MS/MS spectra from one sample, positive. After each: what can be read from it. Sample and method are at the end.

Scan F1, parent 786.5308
Intense | 148.0040
Moderate | 502.2598 [C26H41NNaO5S+],520.2700,526.5126
Faint | 310.1083,395.2537,484.2449
Call: Ion formula probably C44H77NNaO7S+. Another ion of the same compound would help confirm this. (p = 0.71). tR 565 s.

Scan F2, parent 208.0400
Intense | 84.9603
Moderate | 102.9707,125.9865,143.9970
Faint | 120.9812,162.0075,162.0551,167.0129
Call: Likely calcium adduct ion: CaC7H10N3O2+. (p = 0.80). tR 566 s.

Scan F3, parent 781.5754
Intense | 126.0222 [C2H8NO3S+],462.2673,480.2781 [C26H42NO5S+]
Moderate | 161.1323 [C12H17+],319.2411,337.2529,355.2636 [C24H35O2+],498.2867
Faint | 108.0121,133.1013,135.1154,147.1169 [C11H15+],159.1169 [C12H15+],173.1323,185.1326,189.1273,199.1473,208.0644 [C7H14NO4S+],209.1330,213.1642 [C16H21+],291.0633,310.1182,310.1487,314.1421,407.0527
Call: C44H81N2O7S+; most likely C44H77NO7S as [M+NH4]+. No structure assigned. (p = 0.73). tR 567 s.
Structure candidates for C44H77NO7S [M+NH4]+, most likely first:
- CCCCCCCCCCCCCCCCCC(=O)OC1CCC2(C)C(CC(=O)C3C2CCC2(C)C(C(C)CCC(=O)NCCS(=O)(=O)O)CCC32)C1 (in silico): 0.16
- something else: 0.84

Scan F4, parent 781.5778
Intense | 126.0222 [C2H8NO3S+],462.2666,480.2780 [C26H42NO5S+]
Moderate | 159.1175 [C12H15+],161.1333 [C12H17+],199.1492 [C15H19+],319.2421,337.2524 [C16H37N2O3S+],355.2626
Faint | 107.0863,121.1016,135.1170,145.1021,147.1179,163.1125,173.1331 [C13H17+],175.1486,197.1323,208.0645 [C7H14NO4S+],211.1496,213.1656,227.1438,237.1653,309.2578,314.1440,494.9704,498.2870,590.7148
Call: C44H81N2O7S+; most likely C44H77NO7S as [M+NH4]+. No structure assigned. (p = 0.72). tR 568 s.
Structure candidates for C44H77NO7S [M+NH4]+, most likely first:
- CCCCCCCCCCCCCCCCCC(=O)OC1CCC2(C)C(CC(=O)C3C2CCC2(C)C(C(C)CCC(=O)NCCS(=O)(=O)O)CCC32)C1 (in silico): 0.16
- something else: 0.84

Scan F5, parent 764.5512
Intense | 126.0222 [C2H8NO3S+],480.2782 [C26H42NO5S+]
Moderate | 159.1170 [C12H15+],161.1323 [C12H17+],208.0642 [C7H14NO4S+],213.1642 [C16H21+],319.2417,337.2526 [C24H33O+],355.2628,462.2675 [C26H40NO4S+]
Faint | 95.0863,107.0858,108.0120 [C2H6NO2S+],121.1017,133.1016,147.1168,157.1010,173.1325 [C13H17+],175.1478,199.1479 [C15H19+],203.1435,211.1483,223.1490,227.1434,229.1596,309.2581,310.1057,498.2878
Call: Ion formula probably C44H78NO7S+. Another ion of the same compound would help confirm this. (p = 0.72). tR 569 s.

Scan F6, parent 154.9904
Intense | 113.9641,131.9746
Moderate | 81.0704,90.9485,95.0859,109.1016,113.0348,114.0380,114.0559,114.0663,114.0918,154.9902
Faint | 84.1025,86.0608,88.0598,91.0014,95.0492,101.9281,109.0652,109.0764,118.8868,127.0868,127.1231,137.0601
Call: Likely iron adduct ion: FeC4H7N2O+. (p = 0.92). tR 569 s.

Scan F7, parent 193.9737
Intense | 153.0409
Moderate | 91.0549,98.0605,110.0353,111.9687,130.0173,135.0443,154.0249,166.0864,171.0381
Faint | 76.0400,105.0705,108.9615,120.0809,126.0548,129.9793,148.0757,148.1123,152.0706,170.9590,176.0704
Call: Formula: undetermined. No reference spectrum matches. tR 569 s.

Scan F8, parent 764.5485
Intense | 126.0222 [C2H8NO3S+],480.2782 [C26H42NO5S+]
Moderate | 159.1168 [C12H15+],161.1329 [C12H17+],319.2426 [C24H31+],337.2532 [C24H33O+],355.2632 [C24H35O2+],462.2664
Faint | 81.0705,85.0654,95.0860,107.0860,108.0119,121.1016,133.1013,145.1015,147.1172,173.1332 [C13H17+],175.1481,177.1278,185.1326,199.1486 [C15H19+],208.0642 [C7H14NO4S+],213.1642 [C16H21+],223.1483,227.1437,263.1803,309.2558
Call: Ion formula probably C44H78NO7S+. Another ion of the same compound would help confirm this. (p = 0.54). tR 570 s.

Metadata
Organism or sample type: Mus musculus
Acquired on: Q Exactive
Study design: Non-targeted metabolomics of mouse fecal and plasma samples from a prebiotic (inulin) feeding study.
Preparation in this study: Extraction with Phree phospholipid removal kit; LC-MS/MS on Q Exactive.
Extract: Phree phospholipid removal kit
Material: plasma
Treatment: inulin prebiotic
Project: Plasma and Fecal Samples
Tags: metabolomics, plasma
Repository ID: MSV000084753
